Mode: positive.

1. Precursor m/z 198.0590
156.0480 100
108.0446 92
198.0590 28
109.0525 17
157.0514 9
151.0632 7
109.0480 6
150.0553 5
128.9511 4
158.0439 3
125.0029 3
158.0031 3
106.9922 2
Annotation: Best ion formula, uncertain: C9H12NO2S+. RT = 141 s.
Peak formulas, by exact mass: 198.0590 C9H12NO2S+ (precursor); 156.0480 C7H10NOS+ loss of C2H2O; 150.0553 C8H8NO2+ loss of CH4S; 109.0525 C6H7NO+•; 108.0446 C6H6NO+ loss of C3H6OS

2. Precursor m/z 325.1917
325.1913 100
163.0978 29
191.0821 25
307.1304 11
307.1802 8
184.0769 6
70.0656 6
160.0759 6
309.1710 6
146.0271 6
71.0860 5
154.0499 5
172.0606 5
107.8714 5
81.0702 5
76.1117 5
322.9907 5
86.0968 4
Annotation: Best ion formula, uncertain: C20H25N2O2+. A better scan would help confirm this. RT = 144 s

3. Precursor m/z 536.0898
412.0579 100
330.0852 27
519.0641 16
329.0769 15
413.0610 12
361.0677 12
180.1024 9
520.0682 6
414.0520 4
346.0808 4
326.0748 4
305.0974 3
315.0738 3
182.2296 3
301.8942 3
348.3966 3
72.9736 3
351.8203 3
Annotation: Losses from the precursor: NH3 to 519.0641. RT = 217 s

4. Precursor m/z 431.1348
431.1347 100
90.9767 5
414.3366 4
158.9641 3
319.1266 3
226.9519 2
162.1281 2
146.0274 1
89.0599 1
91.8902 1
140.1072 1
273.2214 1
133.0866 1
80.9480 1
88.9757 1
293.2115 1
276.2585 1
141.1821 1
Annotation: The ion is C20H25ClN2NaO5+. This ion alone may not settle the call. RT = 221 s

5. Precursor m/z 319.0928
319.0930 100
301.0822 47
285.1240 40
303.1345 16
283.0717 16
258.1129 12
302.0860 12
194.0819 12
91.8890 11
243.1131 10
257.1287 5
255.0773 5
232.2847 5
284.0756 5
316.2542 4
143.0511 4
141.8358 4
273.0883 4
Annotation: The ion is C15H15N2O6+. A better scan would help confirm this. RT = 177 s

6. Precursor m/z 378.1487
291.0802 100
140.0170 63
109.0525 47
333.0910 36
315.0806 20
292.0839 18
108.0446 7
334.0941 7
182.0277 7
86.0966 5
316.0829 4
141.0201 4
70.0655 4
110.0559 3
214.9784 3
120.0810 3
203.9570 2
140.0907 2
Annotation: Formula candidates: C18H24N3O4S+ (score 0.77, explains 77%). If right, neutral C18H23N3O4S, [M+H]+. If C18H24N3O4S+: main product ions: 333.0910 C16H17N2O4S+, 315.0806 C16H15N2O3S+, 291.0802 C14H15N2O3S+, 182.0277 C8H8NO2S+, 140.0170 C6H6NOS+, 108.0446 C6H6NO+, 86.0966 C5H12N+. Losses from the precursor: C2H7N to 333.0910. RT = 161 s

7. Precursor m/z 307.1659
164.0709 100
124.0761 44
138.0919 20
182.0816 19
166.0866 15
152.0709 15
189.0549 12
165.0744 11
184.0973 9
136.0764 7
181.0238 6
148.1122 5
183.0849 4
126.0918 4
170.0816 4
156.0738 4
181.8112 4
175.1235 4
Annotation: Best ion formula, uncertain: C16H23N2O4+. A better scan would help confirm this. RT = 174 s.
Peak formulas, by exact mass: 189.0549 C11H9O3+ loss of C5H14N2O; 184.0973 C9H14NO3+ loss of C7H9NO; 182.0816 C9H12NO3+ loss of C7H11NO; 170.0816 C8H12NO3+ loss of C8H11NO; 166.0866 C9H12NO2+ loss of C7H11NO2; 164.0709 C9H10NO2+ loss of C7H13NO2; 152.0709 C8H10NO2+ loss of C8H13NO2; 148.1122 C10H14N+ loss of C6H9NO4; 138.0919 C8H12NO+ loss of C8H11NO3; 136.0764 C8H10NO+ loss of C8H13NO3; 126.0918 C7H12NO+ loss of C9H11NO3; 124.0761 C7H10NO+ loss of C9H13NO3

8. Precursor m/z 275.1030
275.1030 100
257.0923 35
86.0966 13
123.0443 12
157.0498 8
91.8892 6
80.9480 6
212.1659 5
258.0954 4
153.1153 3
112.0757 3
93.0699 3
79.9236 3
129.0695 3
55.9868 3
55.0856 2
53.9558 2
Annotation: Best ion formula, uncertain: C14H15N2O4+. RT = 215 s.
Peak formulas, by exact mass: 275.1030 C14H15N2O4+ (precursor); 257.0923 C14H13N2O3+ loss of H2O; 157.0498 C7H9O4+ loss of C7H6N2; 129.0695 C10H9+ loss of C4H6N2O4; 123.0443 C7H7O2+ loss of C7H8N2O2; 112.0757 C6H10NO+ loss of C8H5NO3; 93.0699 C7H9+ loss of C7H6N2O4

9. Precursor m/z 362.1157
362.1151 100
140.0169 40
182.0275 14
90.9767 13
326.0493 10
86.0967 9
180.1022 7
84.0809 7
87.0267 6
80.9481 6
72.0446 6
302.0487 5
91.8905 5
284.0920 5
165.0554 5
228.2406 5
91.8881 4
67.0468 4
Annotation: By mass alone: 86.0967 C5H12N+, 84.0809 C5H10N+, 72.0446 C3H6NO+. RT = 168 s

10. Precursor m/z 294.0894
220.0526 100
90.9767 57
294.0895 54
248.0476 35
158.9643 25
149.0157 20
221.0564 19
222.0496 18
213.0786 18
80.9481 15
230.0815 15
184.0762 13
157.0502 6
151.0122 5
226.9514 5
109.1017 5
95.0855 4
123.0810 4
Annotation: Likely formula C15H16ClNO3 ([M+H]+, ion C15H17ClNO3+). A better scan would help confirm this. RT = 223 s.
Peak formulas, by exact mass: 294.0895 C15H17ClNO3+ (precursor); 248.0476 C13H11ClNO2+ loss of C2H6O; 230.0815 C13H12NO3+ loss of C2H5Cl; 220.0526 C12H11ClNO+ loss of C3H6O2; 213.0786 C13H11NO2+•; 184.0762 C12H10NO+ loss of C3H7ClO2; 149.0157 C9H6Cl+ loss of C6H11NO3; 123.0810 C8H11O+ loss of C7H6ClNO2; 109.1017 C8H13+ loss of C7H4ClNO3; 95.0855 C7H11+ loss of C8H6ClNO3

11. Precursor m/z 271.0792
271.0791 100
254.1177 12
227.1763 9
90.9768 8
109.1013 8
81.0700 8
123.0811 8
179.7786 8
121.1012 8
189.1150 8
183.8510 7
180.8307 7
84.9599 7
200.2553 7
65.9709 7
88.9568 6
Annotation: The ion is C10H16NaO7+. A better scan would help confirm this. RT = 163 s

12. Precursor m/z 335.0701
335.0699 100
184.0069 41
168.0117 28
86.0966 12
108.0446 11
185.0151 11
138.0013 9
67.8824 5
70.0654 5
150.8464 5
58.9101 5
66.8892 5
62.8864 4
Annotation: Formula candidates: C15H15N2O5S+ (score 0.85, explains 71%). If right, neutral C15H14N2O5S, [M+H]+. If C15H15N2O5S+: main product ions: 184.0069 C7H6NO3S+, 168.0117 C7H6NO2S+, 138.0013 C6H4NOS+, 108.0446 C6H6NO+, 70.0654 C4H8N+. RT = 126 s

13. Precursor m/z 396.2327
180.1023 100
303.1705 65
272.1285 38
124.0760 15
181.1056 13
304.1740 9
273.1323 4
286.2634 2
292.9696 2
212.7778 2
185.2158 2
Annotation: Formula candidates: C20H34N3O3S+ (score 0.10, explains 63%). By mass alone: 124.0760 C7H10NO+. RT = 223 s

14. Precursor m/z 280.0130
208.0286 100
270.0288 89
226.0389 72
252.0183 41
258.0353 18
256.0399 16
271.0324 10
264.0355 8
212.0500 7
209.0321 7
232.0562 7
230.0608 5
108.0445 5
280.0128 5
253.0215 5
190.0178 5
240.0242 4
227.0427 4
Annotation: Losses from the precursor: CO to 252.0183. By mass alone: 108.0445 C6H6NO+. RT = 113 s

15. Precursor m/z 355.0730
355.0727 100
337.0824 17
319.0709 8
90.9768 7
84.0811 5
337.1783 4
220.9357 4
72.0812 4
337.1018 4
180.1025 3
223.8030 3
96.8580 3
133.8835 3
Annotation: The ion is C16H16N2NaO4S+. This ion alone may not settle the call. RT = 162 s

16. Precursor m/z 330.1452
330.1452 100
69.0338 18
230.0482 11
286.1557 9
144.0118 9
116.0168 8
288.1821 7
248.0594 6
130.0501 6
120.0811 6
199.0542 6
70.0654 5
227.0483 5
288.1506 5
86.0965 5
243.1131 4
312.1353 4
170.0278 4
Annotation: Likely formula C17H19N3O4 ([M+H]+, ion C17H20N3O4+). A better scan would help confirm this. RT = 131 s.
Peak formulas, by exact mass: 330.1452 C17H20N3O4+ (precursor); 312.1353 C17H18N3O3+ loss of H2O; 286.1557 C16H20N3O2+ loss of CO2; 248.0594 C15H8N2O2+•; 243.1131 C14H15N2O2+ loss of C3H5NO2; 130.0501 C5H8NO3+; 120.0811 C8H10N+; 86.0965 C5H12N+; 70.0654 C4H8N+; 69.0338 C4H5O+
Candidates for C17H19N3O4 [M+H]+, with the chance of each: O=C(O)c1cn(C2CC2)c2cc(N3CCNCC3)c(O)cc2c1=O: 0.11; other: 0.89

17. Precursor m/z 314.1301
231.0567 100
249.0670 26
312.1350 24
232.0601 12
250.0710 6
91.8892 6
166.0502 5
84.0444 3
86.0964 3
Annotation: Best ion formula, uncertain: C17H17FN3O2+. This ion alone may not settle the call. RT = 151 s.
Peak formulas, by exact mass: 231.0567 C12H8FN2O2+ loss of C5H9N

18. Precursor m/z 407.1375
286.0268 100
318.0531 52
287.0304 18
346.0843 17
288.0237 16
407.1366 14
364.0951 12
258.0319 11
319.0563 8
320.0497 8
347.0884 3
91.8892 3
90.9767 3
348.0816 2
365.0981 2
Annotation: Amlodipine metabolite M9, CCOC(=O)c1c(COCCN)nc(C)c(C(=O)OC)c1-c1ccccc1Cl; C20H23ClN2O5, [M+H]+. No standard was run. Some main peaks are unassigned, so the spectrum may be mixed. RT = 208 s

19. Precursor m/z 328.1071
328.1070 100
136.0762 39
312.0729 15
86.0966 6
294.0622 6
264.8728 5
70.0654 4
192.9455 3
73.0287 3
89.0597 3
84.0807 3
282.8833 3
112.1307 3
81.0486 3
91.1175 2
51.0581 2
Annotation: By mass alone: 136.0762 C8H10NO+, 89.0597 C4H9O2+, 86.0966 C5H12N+, 84.0807 C5H10N+, 73.0287 C3H5O2+, 70.0654 C4H8N+. RT = 142 s

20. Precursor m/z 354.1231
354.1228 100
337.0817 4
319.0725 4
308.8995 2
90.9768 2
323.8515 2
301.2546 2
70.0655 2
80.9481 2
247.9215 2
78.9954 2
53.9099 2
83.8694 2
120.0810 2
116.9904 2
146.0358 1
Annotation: The ion is C17H18FN3NaO3+. This ion alone may not settle the call. RT = 159 s

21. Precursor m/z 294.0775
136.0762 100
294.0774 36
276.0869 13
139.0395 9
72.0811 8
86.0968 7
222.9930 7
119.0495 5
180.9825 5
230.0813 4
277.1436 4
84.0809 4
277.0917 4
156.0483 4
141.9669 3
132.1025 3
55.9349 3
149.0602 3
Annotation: Best ion formula, uncertain: C12H17NNaO4S+. This ion alone may not settle the call. RT = 124 s.
Peak formulas, by exact mass: 294.0774 C12H17NNaO4S+ (precursor); 139.0395 C7H7O3+ loss of C5H10NNaOS; 136.0762 C8H10NO+ loss of C4H7NaO3S; 119.0495 C8H7O+ loss of C4H10NNaO3S; 86.0968 C5H12N+; 84.0809 C5H10N+; 72.0811 C4H10N+

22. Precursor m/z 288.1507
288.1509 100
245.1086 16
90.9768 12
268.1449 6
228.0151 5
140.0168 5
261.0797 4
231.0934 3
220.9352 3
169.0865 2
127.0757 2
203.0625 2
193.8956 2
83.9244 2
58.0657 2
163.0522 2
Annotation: The ion is C16H19FN3O+. A better scan would help confirm this. RT = 152 s

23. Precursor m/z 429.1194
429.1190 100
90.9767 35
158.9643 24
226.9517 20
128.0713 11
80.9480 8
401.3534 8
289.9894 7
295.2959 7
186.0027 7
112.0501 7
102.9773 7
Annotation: The ion is C20H23ClN2NaO5+. This ion alone may not settle the call. RT = 208 s

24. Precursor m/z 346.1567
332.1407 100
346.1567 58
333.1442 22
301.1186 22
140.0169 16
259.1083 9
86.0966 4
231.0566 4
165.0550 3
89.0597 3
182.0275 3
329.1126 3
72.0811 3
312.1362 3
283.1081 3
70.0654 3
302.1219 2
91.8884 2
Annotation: Tentatively COC(=O)c1cn(C2CC2)c2cc(N3CCNCC3)c(F)cc2c1=O (C18H20FN3O3, [M+H]+). Class: Quinolines and derivatives. RT = 138 s.
Peak formulas, by exact mass: 346.1567 C18H21FN3O3+ (precursor); 332.1407 C17H19FN3O3+ loss of CH2; 259.1083 C14H15N2O3+ loss of C4H6FN; 86.0966 C5H12N+
Candidates for C18H20FN3O3 [M+H]+, with the chance of each: COC(=O)c1cn(C2CC2)c2cc(N3CCNCC3)c(F)cc2c1=O: 0.64; CCn1cc(C(=O)OC)c(=O)c2cc(F)c(N3C=CNC(C)C3)cc21: 0.04; other: 0.32

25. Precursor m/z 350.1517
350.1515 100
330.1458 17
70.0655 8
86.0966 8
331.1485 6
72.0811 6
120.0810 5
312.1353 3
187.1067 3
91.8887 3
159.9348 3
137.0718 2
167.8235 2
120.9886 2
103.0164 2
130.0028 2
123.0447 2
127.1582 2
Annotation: Losses from the precursor: HF to 330.1458. By mass alone: 137.0718 C7H9N2O+, 123.0447 C7H7O2+, 120.0810 C8H10N+, 86.0966 C5H12N+, 72.0811 C4H10N+, 70.0655 C4H8N+. RT = 144 s

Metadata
Source: Homo sapiens
Instrument: Q Exactive
Preparation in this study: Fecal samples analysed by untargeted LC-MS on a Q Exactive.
Clinical group: inflammatory bowel disease
Material: feces
Title: IBD Stool Samples Metabolomics
MassIVE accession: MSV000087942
